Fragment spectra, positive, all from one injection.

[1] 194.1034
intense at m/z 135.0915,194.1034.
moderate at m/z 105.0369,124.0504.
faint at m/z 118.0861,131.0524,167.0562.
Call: C8H12N5O+; most likely C8H11N5O as [M+H]+. No structure assigned. Elutes at 0.5 min.

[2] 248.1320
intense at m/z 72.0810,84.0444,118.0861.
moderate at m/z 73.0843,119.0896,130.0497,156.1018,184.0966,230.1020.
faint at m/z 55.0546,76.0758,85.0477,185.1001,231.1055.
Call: Tentatively gamma-glutamylvaline, CC(C)C(NC(=O)CCC(N)C(=O)O)C(=O)O (C10H18N2O5, [M+H]+). The selected precursor is its M+1 isotope peak. (p = 0.65). Elutes at 0.5 min.

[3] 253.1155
intense at m/z 165.0998 [C7H14N2NaO+ (loss of C3H4O3)],253.1158 [C10H18N2NaO4+ (precursor)].
moderate at m/z 84.0808 [C5H10N+],120.0807 [C8H10N+],137.0458,143.0523,166.0838 [C7H13NNaO2+ (loss of C3H5NO2)],193.0967 [C10H13N2O2+ (loss of H5NaO2)],195.1127 [C10H15N2O2+ (loss of H3NaO2)],211.1052 [C8H16N2NaO3+ (loss of C2H2O)].
faint at m/z 60.0812 [C3H10N+],61.0400,114.0661,136.0618,148.0868,148.1118,149.0597 [C9H9O2+],153.0544 [C8H9O3+],194.1001,194.1285,195.0646,235.1052 [C10H16N2NaO3+ (loss of H2O)].
Call: Tentatively N,N'-Diacetyl-lysine, CC(=O)NCCCCC(NC(C)=O)C(=O)O (C10H18N2O4, [M+Na]+). (p = 0.60). Elutes at 0.5 min.
Ranked candidates for C10H18N2O4 [M+Na]+: N,N'-Diacetyl-lysine, CC(=O)NCCCCC(NC(C)=O)C(=O)O: 0.60; none of these: 0.40

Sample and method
Organism: Homo sapiens
MS platform: Q Exactive
Clinical group: no diabetes, overweight
Method: C18 RP-UHPLC, positive mode, Q Exactive
Material: urine
Title: IIN - Seed Urine Data
